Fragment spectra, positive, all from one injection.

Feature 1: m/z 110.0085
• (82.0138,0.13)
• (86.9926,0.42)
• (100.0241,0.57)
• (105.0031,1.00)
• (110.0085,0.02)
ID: Likely magnesium adduct ion: MgC3H4NO2+. (p = 0.96). RT = 1.7 min

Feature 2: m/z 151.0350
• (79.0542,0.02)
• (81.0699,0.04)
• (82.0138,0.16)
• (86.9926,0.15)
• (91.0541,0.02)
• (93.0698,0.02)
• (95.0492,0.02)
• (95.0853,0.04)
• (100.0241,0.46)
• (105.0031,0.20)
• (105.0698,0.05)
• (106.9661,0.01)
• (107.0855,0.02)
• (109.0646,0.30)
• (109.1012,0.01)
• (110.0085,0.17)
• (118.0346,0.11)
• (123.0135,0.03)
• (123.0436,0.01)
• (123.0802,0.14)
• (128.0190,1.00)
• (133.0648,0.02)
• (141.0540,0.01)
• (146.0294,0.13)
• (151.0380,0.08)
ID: Likely magnesium adduct ion: MgC5H7N2O2+. (p = 0.79). RT = 1.6 min

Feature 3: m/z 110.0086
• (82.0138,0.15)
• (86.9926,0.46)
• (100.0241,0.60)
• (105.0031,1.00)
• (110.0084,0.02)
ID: Likely magnesium adduct ion: MgC3H4NO2+. (p = 0.96). RT = 1.6 min

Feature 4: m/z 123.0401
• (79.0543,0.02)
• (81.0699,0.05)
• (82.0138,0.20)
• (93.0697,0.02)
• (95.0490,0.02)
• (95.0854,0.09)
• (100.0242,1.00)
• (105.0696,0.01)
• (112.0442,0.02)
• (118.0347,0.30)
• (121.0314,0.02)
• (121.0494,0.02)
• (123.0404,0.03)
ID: Likely magnesium adduct ion: MgC4H7N2O+. (p = 0.92). RT = 1.5 min

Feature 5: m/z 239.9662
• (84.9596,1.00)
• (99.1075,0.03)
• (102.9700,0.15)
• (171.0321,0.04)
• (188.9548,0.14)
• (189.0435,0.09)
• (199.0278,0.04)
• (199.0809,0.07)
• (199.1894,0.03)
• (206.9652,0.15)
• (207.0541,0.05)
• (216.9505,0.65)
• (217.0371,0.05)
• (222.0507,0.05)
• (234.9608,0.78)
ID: Likely inorganic or metal-containing ion. (p = 0.80). RT = 1.5 min

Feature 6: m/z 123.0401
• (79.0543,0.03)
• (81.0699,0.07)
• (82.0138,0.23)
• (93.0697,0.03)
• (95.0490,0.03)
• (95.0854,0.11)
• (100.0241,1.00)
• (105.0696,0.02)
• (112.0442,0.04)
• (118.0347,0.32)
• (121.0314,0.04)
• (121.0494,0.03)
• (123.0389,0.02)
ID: Likely magnesium adduct ion: MgC4H7N2O+. (p = 0.92). RT = 1.6 min

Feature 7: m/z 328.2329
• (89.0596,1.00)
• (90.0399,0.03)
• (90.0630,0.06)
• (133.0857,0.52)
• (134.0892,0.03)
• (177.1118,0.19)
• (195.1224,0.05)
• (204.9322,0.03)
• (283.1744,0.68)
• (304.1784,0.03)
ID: [M+NH4]+ of C14H30O7; best candidate, uncertain: CCOCCOCCOCCOCCOCCOCCO. Class: Organooxygen compounds. (p = 0.63). RT = 1.6 min.
Candidates for C14H30O7 [M+NH4]+, with the chance of each: CCOCCOCCOCCOCCOCCOCCO (0.63) | not listed (0.37)
Peak assignments: m/z 283.1744 C12H27O7+ (C2H7N lost) | m/z 195.1224 C8H19O5+ | m/z 177.1118 C8H17O4+ | m/z 89.0596 C4H9O2+

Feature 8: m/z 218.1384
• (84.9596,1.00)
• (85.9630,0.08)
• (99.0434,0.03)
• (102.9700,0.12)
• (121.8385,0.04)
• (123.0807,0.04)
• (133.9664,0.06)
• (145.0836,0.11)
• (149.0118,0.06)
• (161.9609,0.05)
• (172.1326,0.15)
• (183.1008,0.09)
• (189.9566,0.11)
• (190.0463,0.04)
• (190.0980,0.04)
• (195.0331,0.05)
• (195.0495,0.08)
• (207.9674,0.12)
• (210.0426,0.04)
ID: Ion formula probably C10H20NO4+. Much of the strong signal is not assigned to this ion. RT = 1.6 min

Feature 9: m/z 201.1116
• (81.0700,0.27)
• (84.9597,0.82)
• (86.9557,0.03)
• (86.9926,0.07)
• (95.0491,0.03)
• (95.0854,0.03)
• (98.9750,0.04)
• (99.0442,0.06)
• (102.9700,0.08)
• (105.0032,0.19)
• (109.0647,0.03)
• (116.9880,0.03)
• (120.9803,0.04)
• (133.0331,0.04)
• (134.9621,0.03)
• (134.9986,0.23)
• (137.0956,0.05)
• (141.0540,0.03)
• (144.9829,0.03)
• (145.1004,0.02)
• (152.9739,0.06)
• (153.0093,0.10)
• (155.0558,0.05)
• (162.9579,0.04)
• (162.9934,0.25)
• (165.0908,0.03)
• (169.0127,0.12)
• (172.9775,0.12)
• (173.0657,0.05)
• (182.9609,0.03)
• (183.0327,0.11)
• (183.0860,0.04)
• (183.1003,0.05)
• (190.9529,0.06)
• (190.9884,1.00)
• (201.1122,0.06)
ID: Ion C10H17O4+, likely [M+H]+ of C10H16O4; structure open. Much of the strong signal is not assigned to this ion. RT = 1.7 min

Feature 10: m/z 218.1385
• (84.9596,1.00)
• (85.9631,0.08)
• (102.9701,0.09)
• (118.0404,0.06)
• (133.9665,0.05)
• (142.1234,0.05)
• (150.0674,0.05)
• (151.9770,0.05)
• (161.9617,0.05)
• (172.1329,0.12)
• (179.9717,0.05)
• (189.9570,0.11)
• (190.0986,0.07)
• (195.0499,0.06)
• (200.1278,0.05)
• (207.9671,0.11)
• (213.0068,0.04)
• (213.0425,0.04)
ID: Ion formula probably C10H20NO4+. Much of the strong signal is not assigned to this ion. RT = 1.7 min

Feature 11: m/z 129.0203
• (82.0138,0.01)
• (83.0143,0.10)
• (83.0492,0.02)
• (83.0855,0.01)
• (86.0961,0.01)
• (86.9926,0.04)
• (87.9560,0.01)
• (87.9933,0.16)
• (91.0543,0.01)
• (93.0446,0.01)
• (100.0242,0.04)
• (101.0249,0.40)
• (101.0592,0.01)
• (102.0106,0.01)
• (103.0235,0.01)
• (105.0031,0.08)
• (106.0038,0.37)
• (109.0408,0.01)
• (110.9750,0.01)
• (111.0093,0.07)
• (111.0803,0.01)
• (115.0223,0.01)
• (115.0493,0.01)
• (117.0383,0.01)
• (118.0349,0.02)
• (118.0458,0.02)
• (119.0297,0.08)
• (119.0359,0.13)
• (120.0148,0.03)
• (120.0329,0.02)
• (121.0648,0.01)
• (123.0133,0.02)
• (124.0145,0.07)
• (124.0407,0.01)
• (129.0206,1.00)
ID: Losses from the precursor: H2O to 111.0093, CO to 101.0249, CH2O2 to 83.0143. RT = 1.7 min

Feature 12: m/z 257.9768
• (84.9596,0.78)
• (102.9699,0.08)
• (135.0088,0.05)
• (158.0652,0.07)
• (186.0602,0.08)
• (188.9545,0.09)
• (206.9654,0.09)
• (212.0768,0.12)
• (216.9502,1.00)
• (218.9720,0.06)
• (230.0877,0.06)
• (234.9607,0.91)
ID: Likely inorganic or metal-containing ion. (p = 0.80). RT = 1.6 min

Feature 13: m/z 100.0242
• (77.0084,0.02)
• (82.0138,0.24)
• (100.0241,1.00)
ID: Likely magnesium adduct ion: MgC2H6NO2+. (p = 0.55). RT = 1.6 min

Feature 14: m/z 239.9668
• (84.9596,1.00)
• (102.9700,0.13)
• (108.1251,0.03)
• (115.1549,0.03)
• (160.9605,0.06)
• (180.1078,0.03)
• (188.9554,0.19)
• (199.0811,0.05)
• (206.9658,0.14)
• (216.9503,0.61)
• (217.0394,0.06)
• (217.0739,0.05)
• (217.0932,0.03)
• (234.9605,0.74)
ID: Likely inorganic or metal-containing ion. (p = 0.80). RT = 1.6 min

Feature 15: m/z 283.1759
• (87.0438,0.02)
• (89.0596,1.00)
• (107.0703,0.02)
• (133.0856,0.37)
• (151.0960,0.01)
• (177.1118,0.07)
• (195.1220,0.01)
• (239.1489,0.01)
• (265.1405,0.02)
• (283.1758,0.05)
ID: [M+H]+ of C12H26O7, probably Hexaethylene glycol, OCCOCCOCCOCCOCCOCCO. Class: Organooxygen compounds. (p = 0.84). RT = 1.6 min.
Candidates for C12H26O7 [M+H]+, with the chance of each: Hexaethylene glycol, OCCOCCOCCOCCOCCOCCO (0.84) | not listed (0.16)
Peak assignments: m/z 283.1758 C12H27O7+ precursor | m/z 177.1118 C8H17O4+ (piece *CCOCCOCCOCCO) | m/z 89.0596 C4H9O2+ (piece *CCOCCO)

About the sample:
Study organism: Homo sapiens
Mass spectrometer: Q Exactive
Setting: house
Material: surface swab
Extract: ethanol
Data set: Homechem LCMS data
